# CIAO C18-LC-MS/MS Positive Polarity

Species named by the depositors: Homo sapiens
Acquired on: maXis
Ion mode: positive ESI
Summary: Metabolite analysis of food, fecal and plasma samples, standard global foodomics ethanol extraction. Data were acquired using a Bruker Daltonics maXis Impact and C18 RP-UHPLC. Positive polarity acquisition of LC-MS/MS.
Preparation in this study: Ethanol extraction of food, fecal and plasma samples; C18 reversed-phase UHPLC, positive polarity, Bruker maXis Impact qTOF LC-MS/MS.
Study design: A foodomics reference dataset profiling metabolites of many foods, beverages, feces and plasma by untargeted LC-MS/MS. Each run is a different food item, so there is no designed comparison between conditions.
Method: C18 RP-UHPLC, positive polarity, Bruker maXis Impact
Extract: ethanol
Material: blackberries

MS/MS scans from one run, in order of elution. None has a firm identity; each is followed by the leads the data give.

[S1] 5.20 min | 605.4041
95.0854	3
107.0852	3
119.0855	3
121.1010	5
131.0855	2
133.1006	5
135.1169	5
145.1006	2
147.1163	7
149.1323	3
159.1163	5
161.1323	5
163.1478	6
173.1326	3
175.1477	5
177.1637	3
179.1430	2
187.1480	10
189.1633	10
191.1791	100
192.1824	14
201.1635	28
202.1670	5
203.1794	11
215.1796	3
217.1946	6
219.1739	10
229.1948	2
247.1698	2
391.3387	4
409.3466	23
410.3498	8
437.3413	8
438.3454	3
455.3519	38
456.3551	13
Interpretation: [M+H]+ of C35H56O8; probably ziyuglycoside II, CC1CCC2(C(=O)O)CCC3(C)C(=CCC4C5(C)CCC(OC6OCC(O)C(O)C6O)C(C)(C)C5CCC43C)C2C1(C)O or a near isomer. Class: Prenol lipids. Estimated probability 0.80.
Structure candidates for C35H56O8 [M+H]+, most likely first: ziyuglycoside II, CC1CCC2(C(=O)O)CCC3(C)C(=CCC4C5(C)CCC(OC6OCC(O)C(O)C6O)C(C)(C)C5CCC43C)C2C1(C)O (9%) | CC1(C)CCC2(C(=O)O)CCC3(C)C(=CCC4C5(C)CCC(OC6OCC(O)C(O)C6O)C(C)(C)C5CCC43C)C2C1O (7%) | something else (84%)
Peak assignments: 121.1010: C9H13+ | 133.1006: C10H13+ | 135.1169: C10H15+ | 147.1163: C11H15+ | 159.1163: C12H15+ | 161.1323: C12H17+ | 163.1478: C12H19+ | 175.1477: C13H19+ | 187.1480: C14H19+ | 189.1633: C14H21+ | 191.1791: C14H23+ | 201.1635: C15H21+ | 203.1794: C15H23+ | 217.1946: C16H25+ | 219.1739: C15H23O+ | 409.3466: C29H45O+ | 437.3413: C30H45O2+ | 455.3519: C30H47O3+

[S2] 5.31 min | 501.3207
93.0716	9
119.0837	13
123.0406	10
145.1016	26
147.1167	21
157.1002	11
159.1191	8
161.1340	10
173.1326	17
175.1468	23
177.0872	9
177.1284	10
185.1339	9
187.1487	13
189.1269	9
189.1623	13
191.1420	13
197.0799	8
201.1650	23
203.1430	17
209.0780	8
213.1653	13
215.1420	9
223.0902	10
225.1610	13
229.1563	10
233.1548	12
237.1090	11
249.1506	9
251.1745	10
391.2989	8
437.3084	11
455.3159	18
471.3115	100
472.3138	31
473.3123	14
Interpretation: Likely formula C30H44O6 ([M+H]+, ion C30H45O6+).

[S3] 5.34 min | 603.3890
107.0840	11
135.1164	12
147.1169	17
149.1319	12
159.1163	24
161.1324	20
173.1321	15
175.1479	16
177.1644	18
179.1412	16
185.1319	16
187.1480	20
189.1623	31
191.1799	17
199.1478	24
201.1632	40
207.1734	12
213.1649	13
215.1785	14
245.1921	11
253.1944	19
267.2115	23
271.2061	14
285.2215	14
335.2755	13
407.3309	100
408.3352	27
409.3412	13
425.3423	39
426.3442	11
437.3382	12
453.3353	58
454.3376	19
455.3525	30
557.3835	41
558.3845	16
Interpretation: Likely formula C35H54O8 ([M+H]+, ion C35H55O8+). Estimated probability 0.77.
Peak assignments: 135.1164: C10H15+ | 147.1169: C11H15+ | 149.1319: C11H17+ | 159.1163: C12H15+ | 161.1324: C12H17+ | 173.1321: C13H17+ | 175.1479: C13H19+ | 177.1644: C13H21+ | 185.1319: C14H17+ | 187.1480: C14H19+ | 191.1799: C14H23+ | 199.1478: C15H19+ | 201.1632: C15H21+ | 207.1734: C14H23O+ | 215.1785: C16H23+ | 253.1944: C19H25+ | 285.2215: C20H29O+ | 407.3309: C29H43O+ | 453.3353: C30H45O3+ | 455.3525: C30H47O3+ | 557.3835: C34H53O6+ loss of CH2O2

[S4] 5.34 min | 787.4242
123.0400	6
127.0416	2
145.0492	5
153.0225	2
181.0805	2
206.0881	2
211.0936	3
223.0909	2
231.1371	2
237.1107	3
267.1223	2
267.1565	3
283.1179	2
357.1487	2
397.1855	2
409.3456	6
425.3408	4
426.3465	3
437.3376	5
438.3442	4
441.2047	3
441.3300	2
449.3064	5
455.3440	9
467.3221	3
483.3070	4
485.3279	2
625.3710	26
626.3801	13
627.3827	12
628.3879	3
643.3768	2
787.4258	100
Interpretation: Best ion formula, uncertain: C41H64NaO13+. Estimated probability 0.56.
Peak assignments: 145.0492: C6H9O4+ | 211.0936: C9H16NaO4+ | 231.1371: C15H19O2+ | 237.1107: C13H17O4+ | 267.1223: C14H19O5+ | 267.1565: C13H24NaO4+ | 283.1179: C14H19O6+ | 357.1487: C24H21O3+ | 397.1855: C20H29O8+ | 409.3456: C29H45O+ | 425.3408: C29H45O2+ | 426.3465: C27H47NaO2+• | 437.3376: C28H46NaO2+ | 438.3442: C28H47NaO2+• | 467.3221: C23H47O9+ | 483.3070: C28H44NaO5+ | 626.3801: C37H54O8+• | 787.4258: C41H64NaO13+ precursor

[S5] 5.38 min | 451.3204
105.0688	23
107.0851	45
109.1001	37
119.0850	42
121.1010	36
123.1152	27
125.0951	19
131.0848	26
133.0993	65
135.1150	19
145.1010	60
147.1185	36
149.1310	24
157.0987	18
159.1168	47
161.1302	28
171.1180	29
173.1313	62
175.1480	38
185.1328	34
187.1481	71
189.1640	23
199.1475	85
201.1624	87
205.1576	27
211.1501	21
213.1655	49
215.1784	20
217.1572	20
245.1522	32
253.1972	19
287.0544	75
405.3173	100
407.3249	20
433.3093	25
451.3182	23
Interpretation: Composition C30H43O3+; not identified further. Class: Prenol lipids. Estimated probability 1.00.
Peak assignments: 105.0688: C8H9+ | 107.0851: C8H11+ | 109.1001: C8H13+ | 119.0850: C9H11+ | 121.1010: C9H13+ | 125.0951: C8H13O+ | 131.0848: C10H11+ | 145.1010: C11H13+ | 159.1168: C12H15+ | 173.1313: C13H17+ | 175.1480: C13H19+ | 185.1328: C14H17+ | 187.1481: C14H19+ | 189.1640: C14H21+ | 199.1475: C15H19+ | 201.1624: C15H21+ | 205.1576: C14H21O+ | 215.1784: C16H23+ | 217.1572: C15H21O+ | 245.1522: C16H21O2+ | 433.3093: C30H41O2+ loss of H2O | 451.3182: C30H43O3+ precursor

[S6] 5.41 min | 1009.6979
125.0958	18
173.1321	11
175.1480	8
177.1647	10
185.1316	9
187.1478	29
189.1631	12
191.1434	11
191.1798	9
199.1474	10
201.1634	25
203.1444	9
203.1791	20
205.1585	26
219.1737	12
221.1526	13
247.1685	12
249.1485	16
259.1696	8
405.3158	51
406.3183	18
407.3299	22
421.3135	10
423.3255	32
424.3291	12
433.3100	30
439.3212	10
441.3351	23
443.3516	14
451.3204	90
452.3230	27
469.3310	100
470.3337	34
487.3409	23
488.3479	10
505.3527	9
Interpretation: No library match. Formula: undetermined. By mass alone: 173.1321 C13H17+, 125.0958 C8H13O+.

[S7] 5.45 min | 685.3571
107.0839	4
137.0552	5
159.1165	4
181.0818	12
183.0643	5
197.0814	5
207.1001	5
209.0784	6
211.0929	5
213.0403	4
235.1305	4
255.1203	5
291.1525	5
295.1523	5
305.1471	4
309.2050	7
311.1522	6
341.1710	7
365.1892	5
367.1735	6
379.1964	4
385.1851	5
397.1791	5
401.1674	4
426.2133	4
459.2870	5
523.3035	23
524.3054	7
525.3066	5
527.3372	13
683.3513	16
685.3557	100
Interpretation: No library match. Formula: undetermined. Mass differences fit C6H10O5 to 523.3035. By mass alone: 159.1165 C12H15+.

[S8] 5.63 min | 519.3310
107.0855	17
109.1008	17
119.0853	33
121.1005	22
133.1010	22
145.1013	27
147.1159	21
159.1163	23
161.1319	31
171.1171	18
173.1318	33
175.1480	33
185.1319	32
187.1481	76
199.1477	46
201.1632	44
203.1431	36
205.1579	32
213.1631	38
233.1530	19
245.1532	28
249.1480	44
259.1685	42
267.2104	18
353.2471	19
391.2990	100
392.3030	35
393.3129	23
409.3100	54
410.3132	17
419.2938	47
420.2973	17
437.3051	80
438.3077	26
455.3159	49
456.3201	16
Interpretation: Tentatively CC1(C)CCC2(C(=O)O)CCC3(C)C(=CCC4C5(C)CC(O)C(O)C(C)(C(=O)O)C5CCC43C)C2C1O or a related isomer (C30H46O7, [M+H]+). Class: Prenol lipids. Estimated probability 0.68.
Structure candidates for C30H46O7 [M+H]+, most likely first: CC1(C)CCC2(C(=O)O)CCC3(C)C(=CCC4C5(C)CC(O)C(O)C(C)(C(=O)O)C5CCC43C)C2C1O (6%) | Corosin, CC1CCC2(C(=O)O)CCC3(C)C(=CCC4C5(C)CC(O)C(O)C(C)(C(=O)O)C5CCC43C)C2C1(C)O (4%) | something else (90%)
Peak assignments: 107.0855: C8H11+ | 109.1008: C8H13+ | 119.0853: C9H11+ | 121.1005: C9H13+ | 133.1010: C10H13+ | 145.1013: C11H13+ | 147.1159: C11H15+ | 159.1163: C12H15+ | 161.1319: C12H17+ | 171.1171: C13H15+ | 173.1318: C13H17+ | 175.1480: C13H19+ | 185.1319: C14H17+ | 187.1481: C14H19+ | 199.1477: C15H19+ | 201.1632: C15H21+ | 203.1431: C14H19O+ | 205.1579: C14H21O+ | 213.1631: C16H21+ | 233.1530: C15H21O2+ | 245.1532: C16H21O2+ | 249.1480: C15H21O3+ | 259.1685: C17H23O2+ | 267.2104: C20H27+ | 353.2471: C24H33O2+ | 391.2990: C28H39O+ | 393.3129: C28H41O+ | 409.3100: C28H41O2+ | 419.2938: C29H39O2+ | 437.3051: C29H41O3+ loss of CH6O4 | 455.3159: C29H43O4+ loss of CH2O2 + H2O

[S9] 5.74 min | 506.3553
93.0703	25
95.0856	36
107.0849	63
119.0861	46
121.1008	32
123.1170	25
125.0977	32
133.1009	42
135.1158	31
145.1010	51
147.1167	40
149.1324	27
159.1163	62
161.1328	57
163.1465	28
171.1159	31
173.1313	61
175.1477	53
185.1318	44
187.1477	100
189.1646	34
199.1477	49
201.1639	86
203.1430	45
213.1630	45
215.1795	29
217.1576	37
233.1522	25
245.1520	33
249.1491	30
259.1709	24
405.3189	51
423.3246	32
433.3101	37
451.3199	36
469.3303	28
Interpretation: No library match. Formula: undetermined. By mass alone: 171.1159 C13H15+, 159.1163 C12H15+, 149.1324 C11H17+, 147.1167 C11H15+, 145.1010 C11H13+, 133.1009 C10H13+, 123.1170 C9H15+, 121.1008 C9H13+, 107.0849 C8H11+, 95.0856 C7H11+, 93.0703 C7H9+.

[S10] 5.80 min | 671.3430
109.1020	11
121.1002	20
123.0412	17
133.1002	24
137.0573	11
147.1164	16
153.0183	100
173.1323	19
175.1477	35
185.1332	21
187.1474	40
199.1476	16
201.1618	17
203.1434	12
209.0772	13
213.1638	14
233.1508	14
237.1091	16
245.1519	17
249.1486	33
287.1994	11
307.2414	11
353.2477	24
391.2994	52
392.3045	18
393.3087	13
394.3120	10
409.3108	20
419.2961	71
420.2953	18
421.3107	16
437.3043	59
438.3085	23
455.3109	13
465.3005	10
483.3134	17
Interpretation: [M+H]+ of C37H50O11; probably CC1(C)CCC2(C(=O)O)CCC3(C)C(=CCC4C5(C)CC(O)C(OC(=O)c6cc(O)c(O)c(O)c6)C(C)(C(=O)O)C5CCC43C)C2C1O or a near isomer. Estimated probability 0.79.
Structure candidates for C37H50O11 [M+H]+, most likely first: CC1(C)CCC2(C(=O)O)CCC3(C)C(=CCC4C5(C)CC(O)C(OC(=O)c6cc(O)c(O)c(O)c6)C(C)(C(=O)O)C5CCC43C)C2C1O (8%) | CC1(C)CCC2(C(=O)O)CCC3(C)C(=CCC4C5(C)CC(OC(=O)c6cc(O)c(O)c(O)c6)C(O)C(C)(C(=O)O)C5CCC43C)C2C1O (4%) | something else (88%)
Peak assignments: 121.1002: C9H13+ | 133.1002: C10H13+ | 147.1164: C11H15+ | 153.0183: C7H5O4+ | 173.1323: C13H17+ | 175.1477: C13H19+ | 187.1474: C14H19+ | 199.1476: C15H19+ | 203.1434: C14H19O+ | 213.1638: C16H21+ | 249.1486: C15H21O3+ | 287.1994: C19H27O2+ | 307.2414: C23H31+ | 353.2477: C24H33O2+ | 391.2994: C28H39O+ | 409.3108: C28H41O2+ | 421.3107: C29H41O2+ | 437.3043: C29H41O3+ | 465.3005: C30H41O4+

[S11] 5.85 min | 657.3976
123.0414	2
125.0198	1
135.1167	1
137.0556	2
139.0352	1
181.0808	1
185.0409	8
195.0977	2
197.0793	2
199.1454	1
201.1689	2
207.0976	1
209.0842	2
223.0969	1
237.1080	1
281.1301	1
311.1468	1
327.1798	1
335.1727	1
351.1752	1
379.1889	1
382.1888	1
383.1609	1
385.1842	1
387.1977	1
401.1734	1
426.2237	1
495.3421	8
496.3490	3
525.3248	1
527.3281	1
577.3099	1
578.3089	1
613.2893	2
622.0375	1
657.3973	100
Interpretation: Best ion formula, uncertain: C36H58NaO9+.

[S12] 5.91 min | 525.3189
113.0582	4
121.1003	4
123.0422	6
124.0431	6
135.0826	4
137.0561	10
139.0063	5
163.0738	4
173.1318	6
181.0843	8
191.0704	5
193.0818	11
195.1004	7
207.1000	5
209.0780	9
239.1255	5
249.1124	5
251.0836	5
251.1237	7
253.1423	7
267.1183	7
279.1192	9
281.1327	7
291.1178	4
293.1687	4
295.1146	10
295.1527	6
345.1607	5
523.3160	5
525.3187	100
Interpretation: Best ion formula, uncertain: C30H46NaO6+. Estimated probability 0.55.
Peak assignments: 121.1003: C9H13+ | 137.0561: C6H10NaO2+ | 173.1318: C13H17+ | 191.0704: C11H11O3+ | 195.1004: C11H15O3+ | 209.0780: C9H14NaO4+ | 239.1255: C11H20NaO4+ | 249.1124: C14H17O4+ | 253.1423: C14H21O4+ | 279.1192: C13H20NaO5+ | 281.1327: C22H17+ | 295.1146: C13H20NaO6+ | 295.1527: C16H23O5+

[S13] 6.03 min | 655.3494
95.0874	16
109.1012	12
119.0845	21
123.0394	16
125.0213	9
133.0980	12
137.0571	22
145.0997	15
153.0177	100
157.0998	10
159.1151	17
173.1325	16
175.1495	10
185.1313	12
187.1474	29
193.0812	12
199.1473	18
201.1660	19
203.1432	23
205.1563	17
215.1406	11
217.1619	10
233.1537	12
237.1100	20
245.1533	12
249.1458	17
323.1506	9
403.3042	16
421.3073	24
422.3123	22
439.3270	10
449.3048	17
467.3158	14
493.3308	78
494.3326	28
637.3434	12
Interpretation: Tentatively CC1(C)CCC2(C(=O)O)CCC3(C)C(=CCC4C5(C)CC(O)C(OC(=O)c6cc(O)c(O)c(O)c6)C(C)(C=O)C5CCC43C)C2C1O or a related isomer (C37H50O10, [M+H]+). Estimated probability 0.57.
Structure candidates for C37H50O10 [M+H]+, most likely first: CC1(C)CCC2(C(=O)O)CCC3(C)C(=CCC4C5(C)CC(O)C(OC(=O)c6cc(O)c(O)c(O)c6)C(C)(C=O)C5CCC43C)C2C1O (14%) | something else (86%)
Peak assignments: 109.1012: C8H13+ | 119.0845: C9H11+ | 153.0177: C7H5O4+ | 157.0998: C12H13+ | 173.1325: C13H17+ | 185.1313: C14H17+ | 187.1474: C14H19+ | 199.1473: C15H19+ | 203.1432: C14H19O+ | 233.1537: C15H21O2+ | 245.1533: C16H21O2+ | 403.3042: C22H43O6+ | 449.3048: C30H41O3+ | 467.3158: C30H43O4+ | 493.3308: C32H45O4+

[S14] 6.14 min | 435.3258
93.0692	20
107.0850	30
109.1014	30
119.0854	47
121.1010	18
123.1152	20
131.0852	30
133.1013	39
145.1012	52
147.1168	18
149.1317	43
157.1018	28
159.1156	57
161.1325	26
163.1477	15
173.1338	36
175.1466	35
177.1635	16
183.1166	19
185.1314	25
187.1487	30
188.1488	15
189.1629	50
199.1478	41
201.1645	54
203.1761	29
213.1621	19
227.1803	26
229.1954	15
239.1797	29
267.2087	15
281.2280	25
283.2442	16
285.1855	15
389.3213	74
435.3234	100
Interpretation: Composition C30H43O2+; not identified further. Estimated probability 1.00.
Peak assignments: 93.0692: C7H9+ | 107.0850: C8H11+ | 109.1014: C8H13+ | 119.0854: C9H11+ | 121.1010: C9H13+ | 131.0852: C10H11+ | 133.1013: C10H13+ | 145.1012: C11H13+ | 147.1168: C11H15+ | 149.1317: C11H17+ | 157.1018: C12H13+ | 159.1156: C12H15+ | 161.1325: C12H17+ | 163.1477: C12H19+ | 177.1635: C13H21+ | 183.1166: C14H15+ | 185.1314: C14H17+ | 187.1487: C14H19+ | 189.1629: C14H21+ | 199.1478: C15H19+ | 229.1954: C17H25+ | 239.1797: C18H23+ | 435.3234: C30H43O2+ precursor

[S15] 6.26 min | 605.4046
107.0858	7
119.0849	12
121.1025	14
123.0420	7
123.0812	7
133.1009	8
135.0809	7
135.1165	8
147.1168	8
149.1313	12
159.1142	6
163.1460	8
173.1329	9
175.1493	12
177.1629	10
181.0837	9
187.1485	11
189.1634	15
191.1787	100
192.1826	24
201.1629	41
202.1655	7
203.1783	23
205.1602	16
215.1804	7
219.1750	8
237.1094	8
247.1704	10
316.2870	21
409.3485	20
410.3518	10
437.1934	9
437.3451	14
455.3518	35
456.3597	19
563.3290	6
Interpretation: [M+H]+ of C35H56O8; probably ziyuglycoside II, CC1CCC2(C(=O)O)CCC3(C)C(=CCC4C5(C)CCC(OC6OCC(O)C(O)C6O)C(C)(C)C5CCC43C)C2C1(C)O or a near isomer. Class: Prenol lipids. Estimated probability 0.77.
Structure candidates for C35H56O8 [M+H]+, most likely first: ziyuglycoside II, CC1CCC2(C(=O)O)CCC3(C)C(=CCC4C5(C)CCC(OC6OCC(O)C(O)C6O)C(C)(C)C5CCC43C)C2C1(C)O (9%) | CC1(C)CCC2(C(=O)O)CCC3(C)C(=CCC4C5(C)CCC(OC6OCC(O)C(O)C6O)C(C)(C)C5CCC43C)C2C1O (7%) | something else (84%)
Peak assignments: 107.0858: C8H11+ | 119.0849: C9H11+ | 133.1009: C10H13+ | 135.0809: C9H11O+ | 135.1165: C10H15+ | 147.1168: C11H15+ | 149.1313: C11H17+ | 173.1329: C13H17+ | 177.1629: C13H21+ | 187.1485: C14H19+ | 189.1634: C14H21+ | 191.1787: C14H23+ | 201.1629: C15H21+ | 203.1783: C15H23+ | 437.3451: C23H49O7+ | 455.3518: C30H47O3+ | 456.3597: C30H48O3+•

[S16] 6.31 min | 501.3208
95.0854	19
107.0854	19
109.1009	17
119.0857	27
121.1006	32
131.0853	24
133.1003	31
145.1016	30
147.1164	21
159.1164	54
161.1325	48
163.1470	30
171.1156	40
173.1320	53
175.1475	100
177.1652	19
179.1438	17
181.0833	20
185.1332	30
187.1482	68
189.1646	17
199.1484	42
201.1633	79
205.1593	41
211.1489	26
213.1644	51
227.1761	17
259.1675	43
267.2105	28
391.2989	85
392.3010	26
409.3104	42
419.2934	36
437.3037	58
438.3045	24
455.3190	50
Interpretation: Likely formula C30H44O6 ([M+H]+, ion C30H45O6+). Class: Prenol lipids. Estimated probability 0.83.
Peak assignments: 95.0854: C7H11+ | 107.0854: C8H11+ | 109.1009: C8H13+ | 119.0857: C9H11+ | 121.1006: C9H13+ | 131.0853: C10H11+ | 133.1003: C10H13+ | 145.1016: C11H13+ | 147.1164: C11H15+ | 159.1164: C12H15+ | 161.1325: C12H17+ | 163.1470: C12H19+ | 171.1156: C13H15+ | 173.1320: C13H17+ | 175.1475: C13H19+ | 187.1482: C14H19+ | 199.1484: C15H19+ | 201.1633: C15H21+ | 267.2105: C20H27+ | 391.2989: C28H39O+ | 409.3104: C28H41O2+ loss of C2H4O4 | 419.2934: C29H39O2+ loss of CH6O4 | 437.3037: C29H41O3+ loss of CH2O2 + H2O
